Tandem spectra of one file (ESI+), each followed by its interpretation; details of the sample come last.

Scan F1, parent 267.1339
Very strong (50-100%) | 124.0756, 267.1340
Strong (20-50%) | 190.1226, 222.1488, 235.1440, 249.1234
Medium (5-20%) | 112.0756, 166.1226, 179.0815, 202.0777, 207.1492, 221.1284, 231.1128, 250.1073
Mass differences fit NH3 to 250.1073, H2O to 249.1234, 2 H2O to 231.1128, CH2O2 to 221.1284. Fragments with one fitting formula: 166.1226 C10H16NO+, 124.0756 C7H10NO+, 112.0756 C6H10NO+. No formula scored well. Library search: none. It comes off at 139 s.

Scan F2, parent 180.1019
Very strong (50-100%) | 180.1018 [C10H14NO2+ precursor]
Medium (5-20%) | 148.0756 [C9H10NO+ (CH4O lost)], 162.0912 [C10H12NO+ (H2O lost)], 174.9848
Weak (0-5%) | 120.0806 [C8H10N+ (C2H4O2 lost)], 121.0646 [C8H9O+ (C2H5NO lost)], 122.0599 [C7H8NO+ (C3H6O lost)], 134.0963 [C9H12N+ (CH2O2 lost)], 138.0549 [C7H8NO2+ (C3H6 lost)], 138.0913 [C8H12NO+ (C2H2O lost)], 152.0705 [C8H10NO2+ (C2H4 lost)], 152.1067 [C9H14NO+ (CO lost)], 157.9927, 162.0548
Ion C10H14NO2+, likely [M+H]+ of C10H13NO2; structure open. It comes off at 102 s.

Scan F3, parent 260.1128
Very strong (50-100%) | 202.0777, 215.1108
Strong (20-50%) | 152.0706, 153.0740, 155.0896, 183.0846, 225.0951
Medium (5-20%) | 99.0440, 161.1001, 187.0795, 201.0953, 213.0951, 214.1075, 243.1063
The ion is C11H18NO6+. This scan alone may not settle the call. Some main peaks are unassigned, so the spectrum may be mixed. It comes off at 54 s.

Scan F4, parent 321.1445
Very strong (50-100%) | 138.0549 [C7H8NO2+]
Strong (20-50%) | 126.0549 [C6H8NO2+], 144.0655 [C6H10NO3+], 168.0655 [C8H10NO3+], 186.0760 [C8H12NO4+], 290.1225
Medium (5-20%) | 84.0444 [C4H6NO+], 86.0964 [C5H12N+], 202.0777, 276.1230 [C15H18NO4+ (CH3NO lost)], 304.1180 [C16H18NO5+ (NH3 lost)], 304.1375, 304.1544, 304.1908
The ion is C16H21N2O5+. This scan alone may not settle the call. It comes off at 173 s.

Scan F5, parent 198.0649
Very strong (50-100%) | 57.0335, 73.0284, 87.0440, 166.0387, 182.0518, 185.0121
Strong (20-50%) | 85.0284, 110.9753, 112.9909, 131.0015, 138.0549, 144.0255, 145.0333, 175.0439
Mass differences fit CH4O to 166.0387. Fragments with one fitting formula: 138.0549 C7H8NO2+, 87.0440 C4H7O2+, 73.0284 C3H5O2+, 57.0335 C3H5O+. No formula scored well. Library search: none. It comes off at 69 s.

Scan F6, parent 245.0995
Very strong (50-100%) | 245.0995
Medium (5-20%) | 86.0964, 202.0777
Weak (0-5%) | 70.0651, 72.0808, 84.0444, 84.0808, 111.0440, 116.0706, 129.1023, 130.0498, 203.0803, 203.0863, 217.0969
Fragments with one fitting formula: 129.1023 C6H13N2O+, 116.0706 C5H10NO2+, 86.0964 C5H12N+, 84.0808 C5H10N+, 84.0444 C4H6NO+, 72.0808 C4H10N+, 70.0651 C4H8N+. Possible markers: 86.0964 (leucine or isoleucine immonium), 84.0808 (lysine or pipecolate immonium). No formula scored well. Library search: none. It comes off at 162 s.

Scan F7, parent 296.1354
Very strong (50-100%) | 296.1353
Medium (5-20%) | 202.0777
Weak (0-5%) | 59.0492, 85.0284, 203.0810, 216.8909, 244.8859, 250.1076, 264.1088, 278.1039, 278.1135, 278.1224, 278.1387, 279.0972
Mass differences fit CH4O to 264.1088. Fragments with one fitting formula: 85.0284 C4H5O2+, 59.0492 C3H7O+. No formula scored well. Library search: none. It comes off at 91 s.

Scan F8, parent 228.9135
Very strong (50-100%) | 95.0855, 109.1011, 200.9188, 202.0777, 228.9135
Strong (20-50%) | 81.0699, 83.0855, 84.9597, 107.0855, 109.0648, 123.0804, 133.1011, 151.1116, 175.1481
Mass differences fit CO to 200.9188. No formula scored well. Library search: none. It comes off at 16 s.

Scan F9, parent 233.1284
Very strong (50-100%) | 86.0964 [C5H12N+], 233.1285 [C13H17N2O2+ precursor]
Strong (20-50%) | 74.0601 [C3H8NO+]
Medium (5-20%) | 120.0655, 132.1019, 187.1440, 202.0777
Weak (0-5%) | 69.0699 [C5H9+], 84.0443 [C4H6NO+], 85.0284 [C4H5O2+], 120.0807 [C8H10N+], 187.1230 [C12H15N2+ (CH2O2 lost)], 215.1178 [C13H15N2O+ (H2O lost)], 215.1390
Tentative composition C13H17N2O2+. It comes off at 121 s.

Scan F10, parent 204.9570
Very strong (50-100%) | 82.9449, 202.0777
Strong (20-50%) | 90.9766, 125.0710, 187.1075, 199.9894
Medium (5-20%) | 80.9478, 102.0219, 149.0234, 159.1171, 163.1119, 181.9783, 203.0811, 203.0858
No formula scored well. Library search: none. It comes off at 43 s.

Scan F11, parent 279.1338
Very strong (50-100%) | 279.1339 [C14H19N2O4+ precursor]
Strong (20-50%) | 261.1233 [C14H17N2O3+ (H2O lost)], 262.1437
Medium (5-20%) | 163.0865 [C9H11N2O+], 202.1226 [C13H16NO+ (CH3NO3 lost)], 230.1175, 247.1077 [C13H15N2O3+ (CH4O lost)]
Weak (0-5%) | 86.0964 [C5H12N+], 149.0233 [C8H5O3+], 202.0777, 219.1126 [C12H15N2O2+ (C2H4O2 lost)], 234.1125 [C13H16NO3+ (CH3NO lost)], 261.0870, 262.1075 [C14H16NO4+ (NH3 lost)]
Tentative composition C14H19N2O4+. This scan alone may not settle the call. It comes off at 152 s.

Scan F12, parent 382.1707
Very strong (50-100%) | 138.0549 [C7H8NO2+], 204.0867 [C8H14NO5+]
Strong (20-50%) | 111.0440 [C6H7O2+], 126.0549 [C6H8NO2+], 144.0655 [C6H10NO3+], 168.0656 [C8H10NO3+], 186.0761 [C8H12NO4+], 190.1074 [C8H16NO4+], 202.0777
Medium (5-20%) | 84.0444 [C4H6NO+], 98.0600 [C5H8NO+], 100.0756 [C5H10NO+], 160.0968 [C7H14NO3+], 178.1074 [C7H16NO4+]
Tentatively alpha-Fucp-(1->3)-GlcpNAcOMe, COC1OC(CO)C(O)C(OC2OC(C)C(O)C(O)C2O)C1NC(C)=O or a related isomer (C15H27NO10, [M+H]+). It comes off at 84 s.

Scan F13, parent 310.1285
Very strong (50-100%) | 310.1286 [C15H20NO6+ precursor]
Strong (20-50%) | 292.1180 [C15H18NO5+ (H2O lost)]
Medium (5-20%) | 202.0777, 232.0969 [C13H14NO3+ (C2H6O3 lost)], 246.1125 [C14H16NO3+ (CH2O2 + H2O lost)], 250.1073 [C13H16NO4+ (C2H4O2 lost)], 264.1230 [C14H18NO4+ (CH2O2 lost)], 274.1074 [C15H16NO4+ (2 H2O lost)], 278.1023 [C14H16NO5+ (CH4O lost)], 292.0817, 292.1383, 292.1544, 293.1131, 293.1494
Ion C15H20NO6+, likely [M+H]+ of C15H19NO6; structure open. It comes off at 172 s.

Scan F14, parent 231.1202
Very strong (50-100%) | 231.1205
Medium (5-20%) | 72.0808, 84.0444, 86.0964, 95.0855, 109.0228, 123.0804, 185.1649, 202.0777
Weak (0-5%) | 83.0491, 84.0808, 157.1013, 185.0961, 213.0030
Fragments with one fitting formula: 157.1013 C12H13+, 95.0855 C7H11+, 86.0964 C5H12N+, 84.0808 C5H10N+, 84.0444 C4H6NO+, 72.0808 C4H10N+. Possible markers: 86.0964 (leucine or isoleucine immonium), 84.0808 (lysine or pipecolate immonium), 84.0444 (glutamate or glutamine fragment). No formula scored well. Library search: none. It comes off at 158 s.

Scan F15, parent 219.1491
Very strong (50-100%) | 160.0757 [C10H10NO+ (C3H9N lost)], 219.1491 [C13H19N2O+ precursor]
Medium (5-20%) | 72.0808 [C4H10N+], 86.0964 [C5H12N+], 132.1019, 159.1127, 202.0777
Weak (0-5%) | 60.0444 [C2H6NO+], 60.0808 [C3H10N+], 120.0807 [C8H10N+ (C5H9NO lost)], 136.0757 [C8H10NO+ (C5H9N lost)], 144.1019, 161.1284, 176.0818
Ion C13H19N2O+, likely [M+H]+ of C13H18N2O; structure open. Likely class: Indoles and derivatives. It comes off at 125 s.
Candidates, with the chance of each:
- Cinobufotenine, C[N+](C)(C)CCc1c[nH]c2ccc(O)cc12 as [M]+: 0.14
- 3-[2-(propan-2-ylamino)ethyl]-1H-indol-5-ol, CC(C)NCCc1c[nH]c2ccc(O)cc12 as [M+H]+ (in silico): 0.04
- N-despropyl ropinirole, CCCNCCc1cccc2c1CC(=O)N2 as [M+H]+: 0.04
- none of these: 0.78

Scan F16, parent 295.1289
Very strong (50-100%) | 295.1287 [C14H19N2O5+ precursor]
Strong (20-50%) | 277.1182 [C14H17N2O4+ (H2O lost)]
Medium (5-20%) | 86.0964 [C5H12N+], 202.0777, 249.1231 [C13H17N2O3+ (CH2O2 lost)], 263.1026 [C13H15N2O4+ (CH4O lost)], 278.1024 [C14H16NO5+ (NH3 lost)], 278.1386
Weak (0-5%) | 84.0808 [C5H10N+], 235.1078 [C12H15N2O3+ (C2H4O2 lost)], 245.0921 [C13H13N2O3+ (CH6O2 lost)], 250.1073 [C13H16NO4+ (CH3NO lost)], 277.0818, 277.1545
Ion C14H19N2O5+, likely [M+H]+ of C14H18N2O5; structure open. It comes off at 131 s.
Candidates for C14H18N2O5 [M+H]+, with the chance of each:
- NC(=O)CCC(NC(Cc1ccccc1)C(=O)O)C(=O)O: 0.13
- Glutamylphenylalanine, NC(CCC(=O)NC(Cc1ccccc1)C(=O)O)C(=O)O: 0.03
- none of these: 0.84

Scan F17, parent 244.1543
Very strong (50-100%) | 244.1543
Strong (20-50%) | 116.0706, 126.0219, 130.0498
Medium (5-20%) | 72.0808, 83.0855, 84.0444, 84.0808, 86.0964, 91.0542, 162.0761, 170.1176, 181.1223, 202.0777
Fragments with one fitting formula: 170.1176 C9H16NO2+, 162.0761 C6H12NO4+, 130.0498 C5H8NO3+, 116.0706 C5H10NO2+, 86.0964 C5H12N+, 84.0808 C5H10N+, 84.0444 C4H6NO+, 83.0855 C6H11+, 72.0808 C4H10N+. Possible markers: 86.0964 (leucine or isoleucine immonium), 84.0808 (lysine or pipecolate immonium), 84.0444 (glutamate or glutamine fragment). No formula scored well. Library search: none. It comes off at 164 s.

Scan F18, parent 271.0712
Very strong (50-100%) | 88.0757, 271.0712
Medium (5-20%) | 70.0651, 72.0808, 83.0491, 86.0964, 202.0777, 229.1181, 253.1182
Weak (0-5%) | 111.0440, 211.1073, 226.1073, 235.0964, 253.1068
Fragments with one fitting formula: 111.0440 C6H7O2+, 88.0757 C4H10NO+, 83.0491 C5H7O+, 70.0651 C4H8N+. No formula scored well. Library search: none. It comes off at 149 s.

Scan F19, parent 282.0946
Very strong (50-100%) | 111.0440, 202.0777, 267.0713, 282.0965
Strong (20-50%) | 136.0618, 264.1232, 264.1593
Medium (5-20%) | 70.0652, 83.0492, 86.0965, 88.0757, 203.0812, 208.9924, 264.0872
The ion is C11H17NNaO6+. Another ion of the same compound would help confirm this. It comes off at 86 s.

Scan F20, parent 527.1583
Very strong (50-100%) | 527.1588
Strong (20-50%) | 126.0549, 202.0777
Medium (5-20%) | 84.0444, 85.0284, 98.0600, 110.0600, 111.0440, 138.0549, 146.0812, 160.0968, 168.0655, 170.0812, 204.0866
Fragments with one fitting formula: 170.0812 C8H12NO3+, 168.0655 C8H10NO3+, 160.0968 C7H14NO3+, 146.0812 C6H12NO3+, 138.0549 C7H8NO2+, 126.0549 C6H8NO2+, 111.0440 C6H7O2+, 110.0600 C6H8NO+, 98.0600 C5H8NO+, 85.0284 C4H5O2+, 84.0444 C4H6NO+. Possible markers: 84.0444 (glutamate or glutamine fragment). Candidate ion formulas, none certain: C26H28N2O8P+ 0.30; C27H28ClN2O7+ 0.13. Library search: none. It comes off at 48 s.

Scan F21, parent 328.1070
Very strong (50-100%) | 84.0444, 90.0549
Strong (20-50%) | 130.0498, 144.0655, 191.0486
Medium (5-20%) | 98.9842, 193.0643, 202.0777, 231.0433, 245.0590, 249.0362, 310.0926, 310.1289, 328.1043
Fragments with one fitting formula: 144.0655 C6H10NO3+, 130.0498 C5H8NO3+, 90.0549 C3H8NO2+, 84.0444 C4H6NO+. Possible markers: 84.0444 (glutamate or glutamine fragment). No formula scored well. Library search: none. It comes off at 126 s.

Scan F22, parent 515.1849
Very strong (50-100%) | 515.1849 [C20H32N2NaO12+ precursor]
Medium (5-20%) | 202.0777, 312.1055 [C12H19NNaO7+]
Weak (0-5%) | 70.0651 [C4H8N+], 84.0444 [C4H6NO+], 85.0284 [C4H5O2+], 86.0964 [C5H12N+], 110.0600 [C6H8NO+], 111.0440 [C6H7O2+], 112.0756 [C6H10NO+], 116.0705 [C5H10NO2+], 126.0550 [C6H8NO2+], 138.0550 [C7H8NO2+], 170.0813 [C8H12NO3+]
Ion C20H32N2NaO12+, likely [M+Na]+ of C20H32N2O12; structure open. Likely class: Organooxygen compounds. Another ion of the same compound would help confirm this. It comes off at 142 s.

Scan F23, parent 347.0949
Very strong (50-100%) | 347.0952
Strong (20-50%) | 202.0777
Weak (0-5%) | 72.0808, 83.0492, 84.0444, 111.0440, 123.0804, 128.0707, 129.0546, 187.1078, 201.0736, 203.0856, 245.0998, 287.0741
Mass differences fit C2H4O2 to 287.0741. Fragments with one fitting formula: 129.0546 C6H9O3+, 128.0707 C6H10NO2+, 111.0440 C6H7O2+, 84.0444 C4H6NO+, 83.0492 C5H7O+, 72.0808 C4H10N+. No formula scored well. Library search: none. It comes off at 92 s.

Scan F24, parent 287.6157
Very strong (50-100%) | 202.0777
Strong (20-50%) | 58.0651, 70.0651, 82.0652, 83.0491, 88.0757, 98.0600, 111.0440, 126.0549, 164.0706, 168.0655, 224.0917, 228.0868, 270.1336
Fragments with one fitting formula: 83.0491 C5H7O+, 82.0652 C5H8N+, 70.0651 C4H8N+, 58.0651 C3H8N+. Possible markers: 70.0651 (proline immonium). No formula scored well. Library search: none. It comes off at 89 s.

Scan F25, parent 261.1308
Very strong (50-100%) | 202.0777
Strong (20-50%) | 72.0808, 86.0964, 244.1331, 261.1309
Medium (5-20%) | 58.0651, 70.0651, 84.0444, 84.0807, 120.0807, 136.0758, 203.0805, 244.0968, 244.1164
Fragments with one fitting formula: 136.0758 C8H10NO+, 120.0807 C8H10N+, 86.0964 C5H12N+, 84.0807 C5H10N+, 84.0444 C4H6NO+, 72.0808 C4H10N+, 70.0651 C4H8N+, 58.0651 C3H8N+. Possible markers: 136.0758 (tyrosine immonium), 120.0807 (phenylalanine immonium), 86.0964 (leucine or isoleucine immonium). No formula scored well. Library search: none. It comes off at 138 s.

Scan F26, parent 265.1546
Very strong (50-100%) | 265.1546 [C14H21N2O3+ precursor]
Medium (5-20%) | 72.0808 [C4H10N+], 74.0600 [C3H8NO+], 86.0964 [C5H12N+], 164.0740, 202.0777, 219.1127 [C12H15N2O2+ (C2H6O lost)], 221.1286 [C12H17N2O2+ (C2H4O lost)], 233.0920, 233.1285 [C13H17N2O2+ (CH4O lost)], 247.1077, 247.1441 [C14H19N2O2+ (H2O lost)], 248.0918, 248.1281 [C14H18NO3+ (NH3 lost)]
Tentative composition C14H21N2O3+. It comes off at 147 s.

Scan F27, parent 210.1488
Very strong (50-100%) | 210.1488 [C12H20NO2+ precursor]
Medium (5-20%) | 110.0964 [C7H12N+], 136.1121 [C9H14N+ (C3H6O2 lost)], 150.0913 [C9H12NO+ (C3H8O lost)], 164.1434 [C11H18N+ (CH2O2 lost)], 178.0862, 192.1019, 192.1383 [C12H18NO+ (H2O lost)], 202.0777
Weak (0-5%) | 128.0567, 136.0757 [C8H10NO+ (C4H10O lost)], 164.1070 [C10H14NO+ (C2H6O lost)], 182.0812, 192.0655
Tentative composition C12H20NO2+. It comes off at 147 s.

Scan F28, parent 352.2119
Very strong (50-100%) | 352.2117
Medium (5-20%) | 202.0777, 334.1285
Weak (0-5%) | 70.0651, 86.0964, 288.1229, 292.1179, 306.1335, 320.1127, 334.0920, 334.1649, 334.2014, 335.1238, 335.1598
Mass differences fit H2O to 334.2014. Fragments with one fitting formula: 86.0964 C5H12N+, 70.0651 C4H8N+. Possible markers: 86.0964 (leucine or isoleucine immonium), 70.0651 (proline immonium). No formula scored well. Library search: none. It comes off at 172 s.

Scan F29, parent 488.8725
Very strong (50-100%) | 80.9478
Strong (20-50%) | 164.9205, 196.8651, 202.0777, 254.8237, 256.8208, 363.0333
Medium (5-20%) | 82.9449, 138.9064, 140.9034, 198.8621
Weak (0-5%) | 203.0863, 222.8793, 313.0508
Likely inorganic or metal-containing ion. It comes off at 45 s.

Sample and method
Instrument: Orbitrap Exploris 120
Preparation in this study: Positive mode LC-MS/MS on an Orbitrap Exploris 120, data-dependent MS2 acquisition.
Sample metadata: method: positive mode, MS2, Orbitrap Exploris 120; material: algal extract mixed with marine dissolved organic matter
Dataset: DOM Interlab LCMS Study - Lab 19
